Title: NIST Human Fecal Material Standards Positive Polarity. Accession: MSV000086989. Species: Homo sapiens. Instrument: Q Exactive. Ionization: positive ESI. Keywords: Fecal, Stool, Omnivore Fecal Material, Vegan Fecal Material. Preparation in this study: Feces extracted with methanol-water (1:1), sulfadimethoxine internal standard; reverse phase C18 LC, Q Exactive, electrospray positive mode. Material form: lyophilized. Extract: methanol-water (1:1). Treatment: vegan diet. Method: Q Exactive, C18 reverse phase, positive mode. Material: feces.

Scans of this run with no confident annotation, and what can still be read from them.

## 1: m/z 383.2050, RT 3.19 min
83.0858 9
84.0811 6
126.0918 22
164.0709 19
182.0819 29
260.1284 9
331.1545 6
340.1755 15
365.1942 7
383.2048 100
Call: Precursor loses H2O to 365.1942. By mass alone: 126.0918 C7H12NO+, 84.0811 C5H10N+, 83.0858 C6H11+. Commonly read as 84.0811 (lysine or pipecolate immonium), though other structures fit. No confident formula. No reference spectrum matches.

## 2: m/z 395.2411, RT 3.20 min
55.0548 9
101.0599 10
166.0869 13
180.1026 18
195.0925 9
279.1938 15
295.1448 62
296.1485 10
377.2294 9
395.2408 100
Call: By mass alone: 166.0869 C9H12NO2+, 101.0599 C5H9O2+, 55.0548 C4H7+. No confident formula. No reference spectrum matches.

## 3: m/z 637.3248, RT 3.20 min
271.1446 6 C16H19N2O2+
285.1602 3
329.1500 2
343.1659 34 C19H23N2O4+
344.1734 100 C19H24N2O4+•
345.1771 21
469.2579 4
637.3243 3 precursor
Call: Best ion formula, uncertain: C34H45N4O8+. Another ion of the same compound would help confirm this.

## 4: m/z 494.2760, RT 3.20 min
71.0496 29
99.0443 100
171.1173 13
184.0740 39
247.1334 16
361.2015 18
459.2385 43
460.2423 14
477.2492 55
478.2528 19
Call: Precursor loses NH3 to 477.2492, H2O + NH3 to 459.2385. Candidate ion formulas, none certain: C26H40NO8+ 0.86. Assuming C26H40NO8+: fragment formulas: 477.2492 C26H37O8+, 459.2385 C26H35O7+, 361.2015 C21H29O5+, 247.1334 C15H19O3+, 171.1173 C13H15+, 99.0443 C5H7O2+, 71.0496 C4H7O+. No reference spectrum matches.

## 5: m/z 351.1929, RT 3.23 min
136.0763 11 C8H10NO+
138.0920 13 C8H12NO+
148.0762 44 C9H10NO+
166.0867 100 C9H12NO2+
167.0901 10
180.1025 8 C10H14NO2+
194.0820 11 C10H12NO3+
231.1496 16 C14H19N2O+
273.1604 29 C16H21N2O2+ (loss of C2H6O3)
291.1710 14 C16H23N2O3+ (loss of C2H4O2)
Call: Best ion formula, uncertain: C18H27N2O5+.

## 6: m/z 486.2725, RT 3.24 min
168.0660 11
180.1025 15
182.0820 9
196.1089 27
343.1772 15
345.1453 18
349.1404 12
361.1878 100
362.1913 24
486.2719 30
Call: By mass alone: 168.0660 C8H10NO3+. No confident formula. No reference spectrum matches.

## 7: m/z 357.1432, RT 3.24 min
72.0812 9 C4H10N+
86.0967 21 C5H12N+
89.0599 8
146.1180 7 C7H16NO2+
185.1656 11
281.1266 40 C15H18N2NaO2+ (loss of C2H4O3)
282.1303 6
325.1166 100 C16H18N2NaO4+ (loss of CH4O)
326.1199 18
357.1434 40 precursor
Call: Ion C17H22N2NaO5+, likely [M+Na]+ of C17H22N2O5; structure open. A better scan would help confirm this.

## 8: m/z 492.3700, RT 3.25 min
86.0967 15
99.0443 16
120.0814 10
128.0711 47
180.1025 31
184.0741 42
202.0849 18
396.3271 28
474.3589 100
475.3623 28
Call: Precursor loses H2O to 474.3589. By mass alone: 128.0711 C6H10NO2+, 120.0814 C8H10N+, 99.0443 C5H7O2+, 86.0967 C5H12N+. No confident formula. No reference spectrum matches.
